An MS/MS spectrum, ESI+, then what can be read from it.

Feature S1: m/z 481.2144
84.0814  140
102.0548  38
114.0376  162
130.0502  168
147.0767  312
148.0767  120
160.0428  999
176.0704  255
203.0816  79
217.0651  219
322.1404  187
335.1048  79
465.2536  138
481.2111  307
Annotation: Tentatively penicilloyl polylysine, CC1(C)SC(C(NC(=O)Cc2ccccc2)C(=O)NCCCCC(N)C(=O)O)NC1C(=O)O (C22H32N4O6S, [M+H]+). A better scan would help confirm this. Confidence 0.51. Retention 265 s.
Ranked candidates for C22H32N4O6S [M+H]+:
  51% penicilloyl polylysine, CC1(C)SC(C(NC(=O)Cc2ccccc2)C(=O)NCCCCC(N)C(=O)O)NC1C(=O)O
  49% other

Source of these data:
Organism: Mus musculus
Mass spectrometer: impact II
Preparation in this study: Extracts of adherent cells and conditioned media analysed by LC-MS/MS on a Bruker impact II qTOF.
Treatment: exposed to B. thailandensis
Time: 3 h post exposure
Strain: LA-4
Material: conditioned medium
Project: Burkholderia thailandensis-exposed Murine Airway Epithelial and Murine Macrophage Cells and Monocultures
